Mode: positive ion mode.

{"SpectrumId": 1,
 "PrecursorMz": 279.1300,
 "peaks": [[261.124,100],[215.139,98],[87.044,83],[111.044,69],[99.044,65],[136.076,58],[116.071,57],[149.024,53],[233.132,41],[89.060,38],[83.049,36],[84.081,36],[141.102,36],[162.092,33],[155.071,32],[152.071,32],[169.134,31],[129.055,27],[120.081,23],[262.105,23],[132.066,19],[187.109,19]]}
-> By mass alone: 169.134 C9H17N2O+, 152.071 C8H10NO2+, 141.102 C7H13N2O+, 136.076 C8H10NO+, 132.066 C5H10NO3+, 129.055 C6H9O3+, 120.081 C8H10N+, 116.071 C5H10NO2+, 111.044 C6H7O2+, 99.044 C5H7O2+, 89.060 C4H9O2+, 87.044 C4H7O2+, 84.081 C5H10N+, 83.049 C5H7O+. Elutes at 2.0 min.

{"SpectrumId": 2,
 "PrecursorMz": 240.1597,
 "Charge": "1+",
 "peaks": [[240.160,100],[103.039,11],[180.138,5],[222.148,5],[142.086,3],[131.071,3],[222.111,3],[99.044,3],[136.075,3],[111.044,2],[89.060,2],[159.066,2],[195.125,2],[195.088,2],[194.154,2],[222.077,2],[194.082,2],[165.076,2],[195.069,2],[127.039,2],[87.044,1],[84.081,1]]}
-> C13H22NO3+; most likely C13H21NO3 as [M+H]+. No structure assigned. Estimated probability 0.75. Elutes at 1.9 min.
Peak formulas, by exact mass: 240.160 C13H22NO3+ (precursor) | 195.125 C11H17NO2+• | 194.154 C12H20NO+ (CH2O2 lost) | 180.138 C11H18NO+ (C2H4O2 lost) | 142.086 C7H12NO2+ (C6H10O lost) | 136.075 C8H10NO+ | 131.071 C6H11O3+ | 127.039 C6H7O3+ | 111.044 C6H7O2+ | 103.039 C4H7O3+ | 99.044 C5H7O2+ | 87.044 C4H7O2+ | 84.081 C5H10N+

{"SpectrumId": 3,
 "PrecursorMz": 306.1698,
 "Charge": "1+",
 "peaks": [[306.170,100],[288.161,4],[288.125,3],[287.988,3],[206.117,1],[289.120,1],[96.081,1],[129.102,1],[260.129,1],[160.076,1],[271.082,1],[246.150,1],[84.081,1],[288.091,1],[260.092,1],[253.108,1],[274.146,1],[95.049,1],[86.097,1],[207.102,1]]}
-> Ion formula probably C17H24NO4+. Elutes at 2.3 min.

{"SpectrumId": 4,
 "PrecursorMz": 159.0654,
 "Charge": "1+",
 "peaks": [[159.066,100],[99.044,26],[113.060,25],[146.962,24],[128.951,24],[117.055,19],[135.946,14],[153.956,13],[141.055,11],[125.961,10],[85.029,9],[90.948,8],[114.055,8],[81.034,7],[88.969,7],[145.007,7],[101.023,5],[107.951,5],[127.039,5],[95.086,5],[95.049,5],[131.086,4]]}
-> C7H11O4+; most likely C7H10O4 as [M+H]+. No structure assigned. Elutes at 2.1 min.

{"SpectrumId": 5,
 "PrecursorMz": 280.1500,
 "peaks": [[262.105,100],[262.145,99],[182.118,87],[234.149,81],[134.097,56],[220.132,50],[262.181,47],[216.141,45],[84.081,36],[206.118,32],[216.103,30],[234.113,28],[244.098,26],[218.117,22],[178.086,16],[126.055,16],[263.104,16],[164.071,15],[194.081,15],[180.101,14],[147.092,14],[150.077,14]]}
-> By mass alone: 150.077 C6H8N5+, 147.092 C9H11N2+, 126.055 C6H8NO2+, 84.081 C5H10N+. Elutes at 1.9 min.

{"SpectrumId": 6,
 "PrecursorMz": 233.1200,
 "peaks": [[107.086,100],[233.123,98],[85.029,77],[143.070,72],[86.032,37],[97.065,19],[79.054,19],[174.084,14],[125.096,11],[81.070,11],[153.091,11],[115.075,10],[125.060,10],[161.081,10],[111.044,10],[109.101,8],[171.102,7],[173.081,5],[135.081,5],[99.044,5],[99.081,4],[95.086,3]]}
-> Formula candidates: C11H21O3S+ 0.51. Under C11H21O3S+: main product ions: 171.102 C9H15O3+, 153.091 C9H13O2+, 143.070 C7H11O3+, 135.081 C9H11O+, 125.096 C8H13O+, 125.060 C7H9O2+, 115.075 C6H11O2+, 111.044 C6H7O2+, 109.101 C8H13+, 107.086 C8H11+, 99.081 C6H11O+, 99.044 C5H7O2+, 97.065 C6H9O+, 85.029 C4H5O2+, 81.070 C6H9+, 79.054 C6H7+. Elutes at 2.1 min.

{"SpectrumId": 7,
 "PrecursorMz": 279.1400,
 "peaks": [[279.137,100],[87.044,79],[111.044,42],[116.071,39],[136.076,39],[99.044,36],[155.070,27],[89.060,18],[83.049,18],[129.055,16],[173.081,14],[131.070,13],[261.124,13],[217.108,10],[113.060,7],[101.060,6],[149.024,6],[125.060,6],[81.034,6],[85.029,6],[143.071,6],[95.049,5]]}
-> By mass alone: 125.060 C7H9O2+, 113.060 C6H9O2+, 111.044 C6H7O2+, 101.060 C5H9O2+, 99.044 C5H7O2+, 95.049 C6H7O+, 89.060 C4H9O2+, 87.044 C4H7O2+, 85.029 C4H5O2+, 83.049 C5H7O+, 81.034 C5H5O+. Elutes at 2.2 min.

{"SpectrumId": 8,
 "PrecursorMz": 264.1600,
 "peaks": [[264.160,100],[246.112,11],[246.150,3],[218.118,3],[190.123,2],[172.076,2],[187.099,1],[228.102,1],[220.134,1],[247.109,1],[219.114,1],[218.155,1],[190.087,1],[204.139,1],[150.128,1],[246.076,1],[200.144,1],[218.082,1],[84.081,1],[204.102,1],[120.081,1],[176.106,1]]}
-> Ion formula probably C15H22NO3+. Elutes at 2.4 min.

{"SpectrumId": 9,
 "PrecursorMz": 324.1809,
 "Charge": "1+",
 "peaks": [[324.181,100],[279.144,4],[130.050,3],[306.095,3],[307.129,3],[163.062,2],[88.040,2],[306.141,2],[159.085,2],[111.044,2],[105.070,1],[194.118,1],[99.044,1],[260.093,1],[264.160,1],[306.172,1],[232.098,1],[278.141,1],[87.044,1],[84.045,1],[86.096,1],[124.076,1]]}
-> Ion formula probably C17H26NO5+. A better scan would help confirm this. Elutes at 2.1 min.

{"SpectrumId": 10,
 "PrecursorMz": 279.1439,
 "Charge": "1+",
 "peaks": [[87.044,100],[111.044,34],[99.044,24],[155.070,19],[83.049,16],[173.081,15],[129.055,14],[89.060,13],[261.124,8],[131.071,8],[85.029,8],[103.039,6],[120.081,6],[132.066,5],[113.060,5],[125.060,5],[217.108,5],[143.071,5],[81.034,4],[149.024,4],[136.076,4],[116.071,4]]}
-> Formula candidates: C12H23O7+ 0.79. The first would be C12H22O7 as [M+H]+. Under C12H23O7+: assigned ions: 217.108 C10H17O5+, 173.081 C8H13O4+, 149.024 C8H5O3+, 143.071 C7H11O3+, 131.071 C6H11O3+, 129.055 C6H9O3+, 125.060 C7H9O2+, 113.060 C6H9O2+, 111.044 C6H7O2+, 103.039 C4H7O3+, 99.044 C5H7O2+, 89.060 C4H9O2+, 87.044 C4H7O2+, 85.029 C4H5O2+, 83.049 C5H7O+, 81.034 C5H5O+. Elutes at 2.3 min.

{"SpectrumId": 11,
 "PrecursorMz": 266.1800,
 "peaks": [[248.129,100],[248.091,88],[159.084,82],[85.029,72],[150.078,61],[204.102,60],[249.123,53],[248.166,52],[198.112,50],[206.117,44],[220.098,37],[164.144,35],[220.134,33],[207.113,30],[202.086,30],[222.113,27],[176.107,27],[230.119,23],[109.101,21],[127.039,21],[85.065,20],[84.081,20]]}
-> Not annotated. Elutes at 2.2 min.

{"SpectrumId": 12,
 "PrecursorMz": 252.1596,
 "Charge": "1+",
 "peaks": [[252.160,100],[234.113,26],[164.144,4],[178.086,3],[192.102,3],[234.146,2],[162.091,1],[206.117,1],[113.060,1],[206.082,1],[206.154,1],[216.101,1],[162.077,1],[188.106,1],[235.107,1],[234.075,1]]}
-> Ion formula probably C14H22NO3+. Elutes at 2.1 min.

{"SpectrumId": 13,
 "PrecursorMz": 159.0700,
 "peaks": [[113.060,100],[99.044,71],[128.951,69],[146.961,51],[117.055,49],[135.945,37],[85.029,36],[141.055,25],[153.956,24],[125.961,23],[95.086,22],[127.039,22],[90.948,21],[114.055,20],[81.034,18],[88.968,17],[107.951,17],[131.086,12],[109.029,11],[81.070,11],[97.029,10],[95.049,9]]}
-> Reads as inorganic or metal-containing ion. A better scan would help confirm this. Estimated probability 0.78. Elutes at 2.2 min.

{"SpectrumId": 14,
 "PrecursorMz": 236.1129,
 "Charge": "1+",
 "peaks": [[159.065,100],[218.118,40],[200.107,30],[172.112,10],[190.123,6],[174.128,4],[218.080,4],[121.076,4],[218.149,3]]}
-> [M+NH4]+ of C9H14O6; best candidate, uncertain: triacetin, CC(=O)OCC(COC(C)=O)OC(C)=O. A better scan would help confirm this. Estimated probability 0.57. Elutes at 2.4 min.
Candidates for C9H14O6 [M+NH4]+, with the chance of each: triacetin, CC(=O)OCC(COC(C)=O)OC(C)=O: 57% | 1,1-diacetyloxypropan-2-yl acetate, CC(=O)OC(C)C(OC(C)=O)OC(C)=O: 9% | 3,3-diacetyloxypropyl acetate, CC(=O)OCCC(OC(C)=O)OC(C)=O: 3% | something else: 31%
Peak formulas, by exact mass: 159.065 C7H11O4+ (C2H7NO2 lost)

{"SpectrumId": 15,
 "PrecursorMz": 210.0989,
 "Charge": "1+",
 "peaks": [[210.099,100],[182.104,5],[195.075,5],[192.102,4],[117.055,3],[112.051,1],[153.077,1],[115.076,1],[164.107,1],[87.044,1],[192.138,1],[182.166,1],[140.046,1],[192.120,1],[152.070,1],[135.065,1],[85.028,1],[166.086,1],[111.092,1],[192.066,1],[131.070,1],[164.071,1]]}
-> C8H12N5O2+; most likely C8H11N5O2 as [M+H]+. No structure assigned. Estimated probability 0.83. Elutes at 2.3 min.
Peak formulas, by exact mass: 210.099 C8H12N5O2+ (precursor) | 195.075 C7H9N5O2+• | 182.104 C7H12N5O+ (CO lost) | 153.077 C6H9N4O+ (C2H3NO lost) | 140.046 C5H6N3O2+ (C3H6N2 lost) | 112.051 C4H6N3O+ (C4H6N2O lost) | 111.092 C6H11N2+ (C2HN3O2 lost) | 87.044 C4H7O2+ | 85.028 C4H5O2+

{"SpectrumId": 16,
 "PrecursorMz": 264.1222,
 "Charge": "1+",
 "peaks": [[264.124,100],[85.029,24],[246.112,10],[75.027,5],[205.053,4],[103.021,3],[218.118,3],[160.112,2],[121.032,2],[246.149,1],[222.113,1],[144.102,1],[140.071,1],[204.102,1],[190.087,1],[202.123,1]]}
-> Ion formula probably C14H18NO4+. A better scan would help confirm this. Estimated probability 0.70. Elutes at 2.0 min.
Peak formulas, by exact mass: 264.124 C14H18NO4+ (precursor) | 246.112 C14H16NO3+ (H2O lost) | 222.113 C12H16NO3+ (C2H2O lost) | 218.118 C13H16NO2+ (CH2O2 lost) | 160.112 C11H14N+ | 144.102 C7H14NO2+ | 85.029 C4H5O2+

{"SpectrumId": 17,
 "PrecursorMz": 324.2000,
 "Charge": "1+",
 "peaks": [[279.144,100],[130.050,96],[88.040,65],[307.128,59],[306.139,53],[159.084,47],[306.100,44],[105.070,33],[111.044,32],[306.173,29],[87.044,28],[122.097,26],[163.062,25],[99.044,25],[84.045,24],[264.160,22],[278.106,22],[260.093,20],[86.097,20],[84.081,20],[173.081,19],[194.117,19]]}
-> By mass alone: 122.097 C8H12N+, 111.044 C6H7O2+, 105.070 C8H9+, 99.044 C5H7O2+, 88.040 C3H6NO2+, 87.044 C4H7O2+, 86.097 C5H12N+, 84.081 C5H10N+, 84.045 C4H6NO+. Elutes at 2.1 min.

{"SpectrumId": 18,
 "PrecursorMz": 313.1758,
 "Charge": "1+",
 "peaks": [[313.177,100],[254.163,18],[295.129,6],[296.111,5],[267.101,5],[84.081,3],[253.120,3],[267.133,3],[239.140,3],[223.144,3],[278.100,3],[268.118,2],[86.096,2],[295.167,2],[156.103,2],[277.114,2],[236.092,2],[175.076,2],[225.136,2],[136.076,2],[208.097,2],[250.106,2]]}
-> Ion formula probably C15H25N2O5+. Estimated probability 0.75. Elutes at 2.4 min.
Peak formulas, by exact mass: 313.177 C15H25N2O5+ (precursor) | 268.118 C13H18NO5+ (C2H7N lost) | 254.163 C13H22N2O3+• | 239.140 C12H19N2O3+ (C3H6O2 lost) | 236.092 C12H14NO4+ (C3H11NO lost) | 225.136 C12H19NO3+• | 223.144 C12H19N2O2+ (C3H6O3 lost) | 208.097 C11H14NO3+ | 156.103 C8H14NO2+ | 136.076 C8H10NO+ | 86.096 C5H12N+ | 84.081 C5H10N+

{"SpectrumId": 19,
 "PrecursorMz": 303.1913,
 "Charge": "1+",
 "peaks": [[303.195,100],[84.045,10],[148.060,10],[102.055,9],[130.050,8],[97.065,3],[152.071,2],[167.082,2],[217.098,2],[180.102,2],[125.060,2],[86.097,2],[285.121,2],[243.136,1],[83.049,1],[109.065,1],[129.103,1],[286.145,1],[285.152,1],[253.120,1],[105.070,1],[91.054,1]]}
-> Formula candidates: C14H27N2O5+ 0.76. The first would be C14H26N2O5 as [M+H]+. Under C14H27N2O5+: fragments: 152.071 C8H10NO2+, 148.060 C5H10NO4+, 130.050 C5H8NO3+, 129.103 C6H13N2O+, 125.060 C7H9O2+, 109.065 C7H9O+, 105.070 C8H9+, 102.055 C4H8NO2+, 97.065 C6H9O+, 91.054 C7H7+, 86.097 C5H12N+, 84.045 C4H6NO+, 83.049 C5H7O+. Elutes at 1.9 min.

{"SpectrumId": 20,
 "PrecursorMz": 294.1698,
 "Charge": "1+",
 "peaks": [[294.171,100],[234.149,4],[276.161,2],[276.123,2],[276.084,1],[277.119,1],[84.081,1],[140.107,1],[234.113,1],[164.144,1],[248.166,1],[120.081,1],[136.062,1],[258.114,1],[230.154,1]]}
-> Ion formula probably C16H24NO4+. Estimated probability 0.62. Elutes at 2.0 min.
Peak formulas, by exact mass: 294.171 C16H24NO4+ (precursor) | 234.149 C14H20NO2+ (C2H4O2 lost) | 234.113 C13H16NO3+ (C3H8O lost) | 230.154 C15H20NO+ (CH2O2 + H2O lost) | 164.144 C11H18N+ | 140.107 C8H14NO+ | 120.081 C8H10N+ | 84.081 C5H10N+

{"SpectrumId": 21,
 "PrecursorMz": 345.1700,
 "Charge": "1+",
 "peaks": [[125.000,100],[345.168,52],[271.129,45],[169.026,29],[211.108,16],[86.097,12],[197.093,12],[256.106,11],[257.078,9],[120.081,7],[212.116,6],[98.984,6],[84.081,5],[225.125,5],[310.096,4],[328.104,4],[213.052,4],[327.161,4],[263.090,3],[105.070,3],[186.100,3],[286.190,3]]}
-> By mass alone: 120.081 C8H10N+, 86.097 C5H12N+, 84.081 C5H10N+. Elutes at 2.2 min.

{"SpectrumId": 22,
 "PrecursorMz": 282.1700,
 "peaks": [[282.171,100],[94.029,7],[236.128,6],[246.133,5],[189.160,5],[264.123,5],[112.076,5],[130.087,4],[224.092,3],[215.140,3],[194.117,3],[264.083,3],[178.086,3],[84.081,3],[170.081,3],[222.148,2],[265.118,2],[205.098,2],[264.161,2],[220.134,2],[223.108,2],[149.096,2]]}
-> Ion formula probably C15H24NO4+. Estimated probability 0.79. Elutes at 2.0 min.
Peak formulas, by exact mass: 282.171 C15H24NO4+ (precursor) | 236.128 C13H18NO3+ (C2H6O lost) | 224.092 C11H14NO4+ (C4H10 lost) | 222.148 C13H20NO2+ (C2H4O2 lost) | 220.134 C13H18NO2+ (C2H6O2 lost) | 194.117 C11H16NO2+ (C4H8O2 lost) | 178.086 C10H12NO2+ | 170.081 C8H12NO3+ | 149.096 C10H13O+ | 130.087 C6H12NO2+ | 112.076 C6H10NO+ | 94.029 C5H4NO+ | 84.081 C5H10N+

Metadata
Source given for the study: environmental samples
MS platform: Q Exactive
Study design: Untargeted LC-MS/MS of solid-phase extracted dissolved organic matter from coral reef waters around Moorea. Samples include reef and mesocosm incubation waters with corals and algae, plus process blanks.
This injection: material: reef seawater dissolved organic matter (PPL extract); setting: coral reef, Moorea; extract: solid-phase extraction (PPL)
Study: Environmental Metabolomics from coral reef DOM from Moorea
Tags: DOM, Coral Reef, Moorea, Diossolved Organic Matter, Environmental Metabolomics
